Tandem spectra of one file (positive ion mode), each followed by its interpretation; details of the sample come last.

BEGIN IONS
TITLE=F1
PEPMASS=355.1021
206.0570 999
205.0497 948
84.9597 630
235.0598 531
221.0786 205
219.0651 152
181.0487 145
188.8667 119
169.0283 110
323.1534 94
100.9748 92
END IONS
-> Tentatively Isobiflorin, Cc1cc(=O)c2c(O)cc(O)c(C3OC(CO)C(O)C(O)C3O)c2o1 or a related isomer (C16H18O9, [M+H]+). Class: Organooxygen compounds.
Chance of each structure for C16H18O9 [M+H]+: 0.45 Isobiflorin, Cc1cc(=O)c2c(O)cc(O)c(C3OC(CO)C(O)C(O)C3O)c2o1 | 0.06 Biflorin, Cc1cc(=O)c2c(O)c(C3OC(CO)C(O)C(O)C3O)c(O)cc2o1 | 0.49 none of these
Peak assignments: 235.0598 C12H11O5+ | 219.0651 C12H11O4+ | 206.0570 C11H10O4+• | 205.0497 C11H9O4+ | 181.0487 C9H9O4+

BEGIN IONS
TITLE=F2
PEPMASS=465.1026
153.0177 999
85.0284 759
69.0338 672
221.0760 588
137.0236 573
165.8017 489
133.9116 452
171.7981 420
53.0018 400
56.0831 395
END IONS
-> Best ion formula, uncertain: C21H21O12+.
Peak assignments: 153.0177 C7H5O4+ | 137.0236 C7H5O3+ | 85.0284 C4H5O2+ | 69.0338 C4H5O+ | 53.0018 C3HO+

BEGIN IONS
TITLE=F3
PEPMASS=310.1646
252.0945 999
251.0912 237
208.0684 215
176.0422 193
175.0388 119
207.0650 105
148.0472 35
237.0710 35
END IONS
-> The ion is C16H24NO5+. Much of the strong signal is not assigned to this ion.

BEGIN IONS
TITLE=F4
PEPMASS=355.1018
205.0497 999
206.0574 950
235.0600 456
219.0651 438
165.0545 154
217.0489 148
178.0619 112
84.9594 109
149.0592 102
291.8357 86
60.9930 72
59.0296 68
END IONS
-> Tentatively Isobiflorin, Cc1cc(=O)c2c(O)cc(O)c(C3OC(CO)C(O)C(O)C3O)c2o1 or a related isomer (C16H18O9, [M+H]+). Class: Organooxygen compounds.
Chance of each structure for C16H18O9 [M+H]+: 0.47 Isobiflorin, Cc1cc(=O)c2c(O)cc(O)c(C3OC(CO)C(O)C(O)C3O)c2o1 | 0.06 Biflorin, Cc1cc(=O)c2c(O)c(C3OC(CO)C(O)C(O)C3O)c(O)cc2o1 | 0.47 none of these
Peak assignments: 235.0600 C12H11O5+ | 219.0651 C12H11O4+ | 217.0489 C12H9O4+ | 206.0574 C11H10O4+• | 205.0497 C11H9O4+ | 178.0619 C10H10O3+• | 165.0545 C9H9O3+ | 149.0592 C9H9O2+ | 60.9930 CHO3+

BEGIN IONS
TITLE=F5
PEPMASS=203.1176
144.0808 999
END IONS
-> [M+H]+ of C12H14N2O; best candidate, uncertain: N-Acetyltryptamine, CC(=O)NCCc1c[nH]c2ccccc12. Class: Indoles and derivatives.
Chance of each structure for C12H14N2O [M+H]+: 0.57 N-Acetyltryptamine, CC(=O)NCCc1c[nH]c2ccccc12 | 0.43 none of these
Peak assignments: 144.0808 C10H10N+ loss of C2H5NO

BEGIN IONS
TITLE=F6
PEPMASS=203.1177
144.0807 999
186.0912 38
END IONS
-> [M+H]+ of C12H14N2O; best candidate, uncertain: N-Acetyltryptamine, CC(=O)NCCc1c[nH]c2ccccc12. Class: Indoles and derivatives.
Chance of each structure for C12H14N2O [M+H]+: 0.57 N-Acetyltryptamine, CC(=O)NCCc1c[nH]c2ccccc12 | 0.43 none of these
Peak assignments: 144.0807 C10H10N+ loss of C2H5NO

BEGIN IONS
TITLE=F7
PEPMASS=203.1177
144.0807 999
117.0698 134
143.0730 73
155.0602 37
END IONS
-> [M+H]+ of C12H14N2O; best candidate, uncertain: N-Acetyltryptamine, CC(=O)NCCc1c[nH]c2ccccc12. Class: Indoles and derivatives.
Chance of each structure for C12H14N2O [M+H]+: 0.55 N-Acetyltryptamine, CC(=O)NCCc1c[nH]c2ccccc12 | 0.45 none of these
Peak assignments: 144.0807 C10H10N+ loss of C2H5NO | 117.0698 C9H9+ loss of C3H6N2O

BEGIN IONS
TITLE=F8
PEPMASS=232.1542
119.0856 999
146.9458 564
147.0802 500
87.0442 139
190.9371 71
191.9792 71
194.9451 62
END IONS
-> Best ion formula, uncertain: C11H22NO4+.
Peak assignments: 147.0802 C10H11O+ loss of CH11NO3 | 119.0856 C9H11+ | 87.0442 C4H7O2+

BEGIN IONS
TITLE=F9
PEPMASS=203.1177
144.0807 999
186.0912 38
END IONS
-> [M+H]+ of C12H14N2O; best candidate, uncertain: N-Acetyltryptamine, CC(=O)NCCc1c[nH]c2ccccc12. Class: Indoles and derivatives.
Chance of each structure for C12H14N2O [M+H]+: 0.57 N-Acetyltryptamine, CC(=O)NCCc1c[nH]c2ccccc12 | 0.43 none of these
Peak assignments: 144.0807 C10H10N+ loss of C2H5NO

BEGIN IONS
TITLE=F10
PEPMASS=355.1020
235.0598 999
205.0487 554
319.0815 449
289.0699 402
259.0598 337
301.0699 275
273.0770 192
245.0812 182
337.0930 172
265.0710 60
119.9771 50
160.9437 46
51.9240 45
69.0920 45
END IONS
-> Tentatively Biflorin, Cc1cc(=O)c2c(O)c(C3OC(CO)C(O)C(O)C3O)c(O)cc2o1 or a related isomer (C16H18O9, [M+H]+).
Chance of each structure for C16H18O9 [M+H]+: 0.37 Biflorin, Cc1cc(=O)c2c(O)c(C3OC(CO)C(O)C(O)C3O)c(O)cc2o1 | 0.21 Isobiflorin, Cc1cc(=O)c2c(O)cc(O)c(C3OC(CO)C(O)C(O)C3O)c2o1 | 0.42 none of these
Peak assignments: 319.0815 C16H15O7+ loss of 2 H2O | 301.0699 C16H13O6+ loss of 3 H2O | 289.0699 C15H13O6+ loss of CH6O3 | 265.0710 C13H13O6+ loss of C3H6O3 | 259.0598 C14H11O5+ loss of C2H8O4 | 245.0812 C14H13O4+ | 235.0598 C12H11O5+ | 205.0487 C11H9O4+

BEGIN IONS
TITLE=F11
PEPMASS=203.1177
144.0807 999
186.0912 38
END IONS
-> [M+H]+ of C12H14N2O; best candidate, uncertain: N-Acetyltryptamine, CC(=O)NCCc1c[nH]c2ccccc12. Class: Indoles and derivatives.
Chance of each structure for C12H14N2O [M+H]+: 0.57 N-Acetyltryptamine, CC(=O)NCCc1c[nH]c2ccccc12 | 0.43 none of these
Peak assignments: 144.0807 C10H10N+ loss of C2H5NO

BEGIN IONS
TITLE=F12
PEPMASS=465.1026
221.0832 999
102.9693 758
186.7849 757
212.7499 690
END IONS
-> The ion is C21H21O12+. This scan alone may not settle the call. Much of the strong signal is not assigned to this ion.

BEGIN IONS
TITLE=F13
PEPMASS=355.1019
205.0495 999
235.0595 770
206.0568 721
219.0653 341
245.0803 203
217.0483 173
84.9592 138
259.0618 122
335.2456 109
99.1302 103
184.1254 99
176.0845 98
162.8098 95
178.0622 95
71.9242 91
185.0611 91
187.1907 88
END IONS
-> Tentatively Isobiflorin, Cc1cc(=O)c2c(O)cc(O)c(C3OC(CO)C(O)C(O)C3O)c2o1 or a related isomer (C16H18O9, [M+H]+). Class: Organooxygen compounds.
Chance of each structure for C16H18O9 [M+H]+: 0.46 Isobiflorin, Cc1cc(=O)c2c(O)cc(O)c(C3OC(CO)C(O)C(O)C3O)c2o1 | 0.06 Biflorin, Cc1cc(=O)c2c(O)c(C3OC(CO)C(O)C(O)C3O)c(O)cc2o1 | 0.48 none of these
Peak assignments: 245.0803 C14H13O4+ | 235.0595 C12H11O5+ | 219.0653 C12H11O4+ | 206.0568 C11H10O4+• | 205.0495 C11H9O4+

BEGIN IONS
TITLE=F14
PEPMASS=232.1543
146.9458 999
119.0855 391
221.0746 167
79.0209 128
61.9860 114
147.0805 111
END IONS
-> Best ion formula, uncertain: C11H22NO4+. Much of the strong signal is not assigned to this ion.

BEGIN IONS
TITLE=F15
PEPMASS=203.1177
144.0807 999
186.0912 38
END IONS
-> [M+H]+ of C12H14N2O; best candidate, uncertain: N-Acetyltryptamine, CC(=O)NCCc1c[nH]c2ccccc12. Class: Indoles and derivatives.
Chance of each structure for C12H14N2O [M+H]+: 0.57 N-Acetyltryptamine, CC(=O)NCCc1c[nH]c2ccccc12 | 0.43 none of these
Peak assignments: 144.0807 C10H10N+ loss of C2H5NO

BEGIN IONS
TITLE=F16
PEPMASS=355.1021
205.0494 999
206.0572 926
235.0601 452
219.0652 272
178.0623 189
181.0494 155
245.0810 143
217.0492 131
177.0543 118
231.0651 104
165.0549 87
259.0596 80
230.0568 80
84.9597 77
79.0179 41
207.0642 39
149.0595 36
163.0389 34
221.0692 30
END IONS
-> Likely Isobiflorin, Cc1cc(=O)c2c(O)cc(O)c(C3OC(CO)C(O)C(O)C3O)c2o1 or a close isomer (C16H18O9, [M+H]+). Class: Organooxygen compounds.
Chance of each structure for C16H18O9 [M+H]+: 0.48 Isobiflorin, Cc1cc(=O)c2c(O)cc(O)c(C3OC(CO)C(O)C(O)C3O)c2o1 | 0.06 Biflorin, Cc1cc(=O)c2c(O)c(C3OC(CO)C(O)C(O)C3O)c(O)cc2o1 | 0.46 none of these
Peak assignments: 259.0596 C14H11O5+ loss of C2H8O4 | 245.0810 C14H13O4+ | 235.0601 C12H11O5+ | 231.0651 C13H11O4+ | 219.0652 C12H11O4+ | 217.0492 C12H9O4+ | 206.0572 C11H10O4+• | 205.0494 C11H9O4+ | 181.0494 C9H9O4+ | 178.0623 C10H10O3+• | 177.0543 C10H9O3+ | 165.0549 C9H9O3+ | 79.0179 C5H3O+

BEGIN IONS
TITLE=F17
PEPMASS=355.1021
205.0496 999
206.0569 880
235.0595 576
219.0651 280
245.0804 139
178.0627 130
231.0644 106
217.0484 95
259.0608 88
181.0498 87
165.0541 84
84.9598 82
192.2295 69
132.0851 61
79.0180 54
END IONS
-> Likely Isobiflorin, Cc1cc(=O)c2c(O)cc(O)c(C3OC(CO)C(O)C(O)C3O)c2o1 or a close isomer (C16H18O9, [M+H]+). Class: Organooxygen compounds.
Chance of each structure for C16H18O9 [M+H]+: 0.48 Isobiflorin, Cc1cc(=O)c2c(O)cc(O)c(C3OC(CO)C(O)C(O)C3O)c2o1 | 0.06 Biflorin, Cc1cc(=O)c2c(O)c(C3OC(CO)C(O)C(O)C3O)c(O)cc2o1 | 0.46 none of these
Peak assignments: 259.0608 C14H11O5+ loss of C2H8O4 | 245.0804 C14H13O4+ | 235.0595 C12H11O5+ | 231.0644 C13H11O4+ | 219.0651 C12H11O4+ | 206.0569 C11H10O4+• | 205.0496 C11H9O4+ | 181.0498 C9H9O4+ | 178.0627 C10H10O3+• | 165.0541 C9H9O3+ | 79.0180 C5H3O+

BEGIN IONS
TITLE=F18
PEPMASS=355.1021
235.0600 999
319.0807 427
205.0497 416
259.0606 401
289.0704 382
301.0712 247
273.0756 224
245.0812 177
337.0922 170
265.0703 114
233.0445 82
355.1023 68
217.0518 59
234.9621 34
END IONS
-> Tentatively Biflorin, Cc1cc(=O)c2c(O)c(C3OC(CO)C(O)C(O)C3O)c(O)cc2o1 or a related isomer (C16H18O9, [M+H]+).
Chance of each structure for C16H18O9 [M+H]+: 0.37 Biflorin, Cc1cc(=O)c2c(O)c(C3OC(CO)C(O)C(O)C3O)c(O)cc2o1 | 0.21 Isobiflorin, Cc1cc(=O)c2c(O)cc(O)c(C3OC(CO)C(O)C(O)C3O)c2o1 | 0.42 none of these
Peak assignments: 355.1023 C16H19O9+ (precursor) | 337.0922 C16H17O8+ loss of H2O | 319.0807 C16H15O7+ loss of 2 H2O | 301.0712 C16H13O6+ loss of 3 H2O | 289.0704 C15H13O6+ loss of CH6O3 | 273.0756 C15H13O5+ loss of CH6O4 | 265.0703 C13H13O6+ loss of C3H6O3 | 259.0606 C14H11O5+ loss of C2H8O4 | 245.0812 C14H13O4+ | 235.0600 C12H11O5+ | 233.0445 C12H9O5+ | 205.0497 C11H9O4+

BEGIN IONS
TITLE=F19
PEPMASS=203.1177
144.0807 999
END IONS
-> [M+H]+ of C12H14N2O; best candidate, uncertain: N-Acetyltryptamine, CC(=O)NCCc1c[nH]c2ccccc12. Class: Indoles and derivatives.
Chance of each structure for C12H14N2O [M+H]+: 0.57 N-Acetyltryptamine, CC(=O)NCCc1c[nH]c2ccccc12 | 0.43 none of these
Peak assignments: 144.0807 C10H10N+ loss of C2H5NO
